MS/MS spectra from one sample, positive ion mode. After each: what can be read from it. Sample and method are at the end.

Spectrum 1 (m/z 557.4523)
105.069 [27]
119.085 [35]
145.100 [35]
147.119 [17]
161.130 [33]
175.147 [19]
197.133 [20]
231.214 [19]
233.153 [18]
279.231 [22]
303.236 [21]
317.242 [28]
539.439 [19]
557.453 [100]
Best ion formula, uncertain: C36H61O4+. Retention 6.8 min.

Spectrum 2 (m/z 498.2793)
86.098 [8]
88.041 [11]
98.979 [9]
104.109 [26]
155.008 [13]
173.018 [13]
184.073 [100] = C5H15NO4P+
185.075 [8]
190.953 [12]
228.145 [6]
239.230 [10]
313.273 [51] = C19H37O3+
314.275 [7]
326.262 [8]
C22H45NO9P+; most likely C22H44NO9P as [M+H]+. No structure assigned. Class: Glycerophospholipids. Retention 6.8 min.

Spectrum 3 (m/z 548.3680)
104.109 [28]
124.999 [5]
184.072 [100] = C9H12O4+•
184.882 [4]
185.077 [6]
209.015 [5]
337.203 [8]
339.277 [10]
343.217 [5]
459.251 [10]
460.229 [4]
461.260 [5]
473.180 [8]
548.361 [7]
A weak lead: LPC 20:2, C28H54NO7P, [M+H]+. Retention 7.0 min.

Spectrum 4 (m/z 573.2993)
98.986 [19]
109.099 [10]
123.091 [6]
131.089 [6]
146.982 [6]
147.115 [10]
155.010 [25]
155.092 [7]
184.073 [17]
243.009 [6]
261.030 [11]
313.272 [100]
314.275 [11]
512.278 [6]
Fragments with one fitting formula: 123.091 C7H11N2+. No confident formula. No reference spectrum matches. Retention 7.0 min.

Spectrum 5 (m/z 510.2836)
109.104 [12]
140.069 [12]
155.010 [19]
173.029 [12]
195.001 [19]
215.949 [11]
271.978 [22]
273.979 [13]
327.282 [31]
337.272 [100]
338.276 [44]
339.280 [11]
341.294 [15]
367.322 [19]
No confident formula. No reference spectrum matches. Retention 7.2 min.

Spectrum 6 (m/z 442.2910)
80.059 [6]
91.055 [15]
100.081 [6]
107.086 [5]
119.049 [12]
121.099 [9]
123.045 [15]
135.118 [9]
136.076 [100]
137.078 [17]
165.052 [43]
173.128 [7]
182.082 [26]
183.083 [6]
Fragments with one fitting formula: 107.086 C8H11+, 91.055 C7H7+. Possible markers: 91.055 (benzyl or tropylium). No confident formula. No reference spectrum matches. Retention 7.2 min.

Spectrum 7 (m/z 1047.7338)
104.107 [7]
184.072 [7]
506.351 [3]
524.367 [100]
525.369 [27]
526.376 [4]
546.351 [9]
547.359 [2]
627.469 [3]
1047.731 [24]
Composition C52H109N2O14P2+; not identified further. Some main peaks are unassigned, so the spectrum may be mixed. Retention 7.2 min.

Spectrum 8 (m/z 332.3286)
91.055 [100] = C7H7+
92.058 [19]
105.071 [7]
111.083 [7]
129.080 [6]
131.089 [7]
138.015 [5]
188.962 [6]
211.151 [5]
213.953 [6]
217.121 [5]
240.268 [69] = C16H34N+
241.276 [14]
[M]+ of C23H42N; a weak lead is Benzyl-dimethyl-tetradecylammonium, CCCCCCCCCCCCCC[N+](C)(C)Cc1ccccc1 or something close to it. Class: Benzene and substituted derivatives. A better scan would help confirm this. Retention 7.4 min.
Ranked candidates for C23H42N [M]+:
Benzyl-dimethyl-tetradecylammonium, CCCCCCCCCCCCCC[N+](C)(C)Cc1ccccc1: 58%
benzyl-ethyl-methyl-tridecylazanium, CCCCCCCCCCCCC[N+](C)(CC)Cc1ccccc1: 4%
none of these: 38%

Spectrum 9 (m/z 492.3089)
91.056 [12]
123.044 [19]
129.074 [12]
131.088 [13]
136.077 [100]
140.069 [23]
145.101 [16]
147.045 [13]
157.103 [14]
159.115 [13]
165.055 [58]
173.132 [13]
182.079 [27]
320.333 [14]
Fragments with one fitting formula: 173.132 C13H17+, 145.101 C11H13+, 136.077 C8H10NO+, 123.044 C7H7O2+. Possible markers: 136.077 (tyrosine immonium). No confident formula. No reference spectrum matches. Retention 7.5 min.

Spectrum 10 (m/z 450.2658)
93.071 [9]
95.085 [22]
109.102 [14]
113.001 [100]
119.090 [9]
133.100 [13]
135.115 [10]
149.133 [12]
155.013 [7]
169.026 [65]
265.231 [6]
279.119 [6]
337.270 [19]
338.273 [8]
Fragments with one fitting formula: 149.133 C11H17+, 109.102 C8H13+, 95.085 C7H11+. No confident formula. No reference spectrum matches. Retention 7.6 min.

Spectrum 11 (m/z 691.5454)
81.070 [5] = C6H9+
95.085 [7] = C7H11+
97.065 [5] = C6H9O+
97.101 [5] = C7H13+
109.103 [14]
123.121 [8]
147.113 [9]
189.162 [8]
191.133 [5]
245.229 [6]
263.233 [16]
337.272 [100] = C21H37O3+
338.272 [22]
377.281 [6]
Best ion formula, uncertain: C42H75O7+. Retention 7.9 min.

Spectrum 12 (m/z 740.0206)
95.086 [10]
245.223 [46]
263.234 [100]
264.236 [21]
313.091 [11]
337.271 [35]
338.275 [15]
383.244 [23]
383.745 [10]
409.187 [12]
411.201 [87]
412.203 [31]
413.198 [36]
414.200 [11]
Fragments with one fitting formula: 95.086 C7H11+. No confident formula. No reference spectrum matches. Retention 7.9 min.

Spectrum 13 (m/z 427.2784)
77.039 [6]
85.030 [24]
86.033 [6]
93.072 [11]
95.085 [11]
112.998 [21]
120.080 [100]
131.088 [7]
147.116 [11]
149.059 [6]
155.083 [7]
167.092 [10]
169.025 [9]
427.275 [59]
Fragments with one fitting formula: 147.116 C11H15+, 120.080 C8H10N+, 77.039 C6H5+. Possible markers: 120.080 (phenylalanine immonium). No confident formula. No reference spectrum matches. Retention 8.0 min.

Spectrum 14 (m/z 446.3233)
91.054 [5] = C7H7+
93.072 [4]
95.051 [3]
113.000 [4]
119.047 [15]
123.043 [27] = C7H7O2+
136.076 [100] = C8H10NO+
137.080 [12]
147.042 [11]
148.045 [4]
165.056 [52] = C9H9O3+
166.059 [4]
182.079 [18]
183.083 [3]
Composition C27H44NO4+; not identified further. Class: Carboxylic acids and derivatives. A better scan would help confirm this. Retention 8.0 min.

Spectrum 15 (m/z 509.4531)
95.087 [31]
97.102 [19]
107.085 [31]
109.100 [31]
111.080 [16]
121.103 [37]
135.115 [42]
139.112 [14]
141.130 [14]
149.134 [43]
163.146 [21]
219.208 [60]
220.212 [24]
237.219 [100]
Fragments with one fitting formula: 139.112 C9H15O+, 107.085 C8H11+, 97.102 C7H13+. No confident formula. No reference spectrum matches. Retention 8.2 min.

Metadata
Sample origin: Mus musculus
Mass spectrometer: maXis 4G
Material: ileum
Extract: methanol-water (7:3)
Treatment: vehicle
Study: Bile acids gavage experiment
